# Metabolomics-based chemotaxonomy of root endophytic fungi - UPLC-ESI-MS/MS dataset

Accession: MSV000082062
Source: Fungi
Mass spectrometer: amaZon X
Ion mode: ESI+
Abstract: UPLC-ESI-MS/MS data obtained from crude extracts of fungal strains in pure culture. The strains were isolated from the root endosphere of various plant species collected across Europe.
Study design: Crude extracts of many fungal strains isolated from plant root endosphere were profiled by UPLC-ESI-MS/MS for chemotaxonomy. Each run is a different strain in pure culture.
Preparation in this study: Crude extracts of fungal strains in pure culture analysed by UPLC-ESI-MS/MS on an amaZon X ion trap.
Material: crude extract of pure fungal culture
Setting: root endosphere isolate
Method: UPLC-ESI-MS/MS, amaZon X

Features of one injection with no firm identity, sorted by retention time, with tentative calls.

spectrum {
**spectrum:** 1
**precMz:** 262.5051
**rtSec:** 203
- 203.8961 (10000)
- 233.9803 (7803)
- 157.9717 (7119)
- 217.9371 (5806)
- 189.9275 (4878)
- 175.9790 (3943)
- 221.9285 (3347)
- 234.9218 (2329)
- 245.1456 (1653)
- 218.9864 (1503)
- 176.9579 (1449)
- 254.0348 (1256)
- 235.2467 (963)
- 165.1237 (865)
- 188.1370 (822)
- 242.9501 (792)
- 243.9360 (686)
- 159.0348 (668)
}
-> Reads as inorganic or metal-containing ion.

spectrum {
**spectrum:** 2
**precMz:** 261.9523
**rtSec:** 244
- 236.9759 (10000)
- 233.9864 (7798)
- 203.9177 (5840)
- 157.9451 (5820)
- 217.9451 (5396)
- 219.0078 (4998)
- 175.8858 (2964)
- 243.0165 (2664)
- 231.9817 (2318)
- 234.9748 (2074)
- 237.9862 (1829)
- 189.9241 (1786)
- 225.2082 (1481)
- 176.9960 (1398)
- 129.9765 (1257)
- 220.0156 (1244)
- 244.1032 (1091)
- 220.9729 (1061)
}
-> Reads as inorganic or metal-containing ion.

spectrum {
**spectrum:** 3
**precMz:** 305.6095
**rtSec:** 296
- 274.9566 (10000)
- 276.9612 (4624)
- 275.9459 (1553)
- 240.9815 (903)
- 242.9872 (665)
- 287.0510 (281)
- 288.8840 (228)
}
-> Reads as inorganic or metal-containing ion.

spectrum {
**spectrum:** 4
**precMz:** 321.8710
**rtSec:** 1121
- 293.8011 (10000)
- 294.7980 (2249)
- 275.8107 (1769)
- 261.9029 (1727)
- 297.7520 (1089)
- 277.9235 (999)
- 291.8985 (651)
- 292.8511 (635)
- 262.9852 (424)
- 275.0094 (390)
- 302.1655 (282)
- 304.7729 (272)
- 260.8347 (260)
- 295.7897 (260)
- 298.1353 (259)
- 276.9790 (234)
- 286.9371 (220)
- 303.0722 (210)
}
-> Reads as inorganic or metal-containing ion.

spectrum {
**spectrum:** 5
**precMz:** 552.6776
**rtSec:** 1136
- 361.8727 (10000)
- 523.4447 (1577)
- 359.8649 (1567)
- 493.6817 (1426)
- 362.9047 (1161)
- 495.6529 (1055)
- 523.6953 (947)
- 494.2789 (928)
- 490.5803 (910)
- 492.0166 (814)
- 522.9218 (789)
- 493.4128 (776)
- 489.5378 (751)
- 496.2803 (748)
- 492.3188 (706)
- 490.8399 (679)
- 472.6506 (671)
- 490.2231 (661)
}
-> Reads as inorganic or metal-containing ion.
